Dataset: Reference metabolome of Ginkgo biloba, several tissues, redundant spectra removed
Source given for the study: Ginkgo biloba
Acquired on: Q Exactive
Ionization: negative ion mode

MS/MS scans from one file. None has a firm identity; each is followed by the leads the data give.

dict(title="S1", precMz=617.2622, collisionEnergy=27.5, mass=np.array([148.039, 149.047, 150.055, 161.048, 164.034, 173.035, 174.042, 189.066, 190.074, 231.077, 232.085, 244.083, 286.097, 299.141, 324.136, 382.177, 394.179, 436.188, 437.170, 454.199, 467.170, 617.262]), h=np.array([19, 12, 23, 8, 8, 9, 27, 11, 31, 11, 47, 15, 10, 15, 6, 32, 7, 20, 6, 100, 9, 31]), assignment=["C6H4N4O-•", "C6H5N4O-", "C6H6N4O-•", "C7H5N4O-", "", "", "", "", "", "C12H11N2O3-", "C12H12N2O3-•", "C10H14NO6-", "C15H14N2O4-•", "C17H19N2O3-", "C18H18N3O3-", "C21H24N3O4-", "", "C24H26N3O5- (C9H11NO3 lost)", "C19H25N4O8- (C14H12 lost)", "C24H28N3O6- (C9H9NO2 lost)", "", "precursor"])
Result: Ion formula probably C33H37N4O8-. Confidence 0.59.

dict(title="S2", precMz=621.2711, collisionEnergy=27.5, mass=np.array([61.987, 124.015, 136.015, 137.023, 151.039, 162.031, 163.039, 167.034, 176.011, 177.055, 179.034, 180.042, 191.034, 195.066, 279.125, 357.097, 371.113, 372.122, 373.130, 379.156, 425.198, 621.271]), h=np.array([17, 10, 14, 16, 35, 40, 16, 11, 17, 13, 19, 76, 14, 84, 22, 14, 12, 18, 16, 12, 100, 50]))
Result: No confident match or formula.

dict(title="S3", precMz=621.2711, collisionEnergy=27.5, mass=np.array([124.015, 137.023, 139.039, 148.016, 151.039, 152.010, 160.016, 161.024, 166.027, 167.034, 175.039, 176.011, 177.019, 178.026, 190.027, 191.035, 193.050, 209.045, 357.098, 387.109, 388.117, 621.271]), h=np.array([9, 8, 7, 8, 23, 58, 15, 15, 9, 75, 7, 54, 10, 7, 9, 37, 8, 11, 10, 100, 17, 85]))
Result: No annotation.
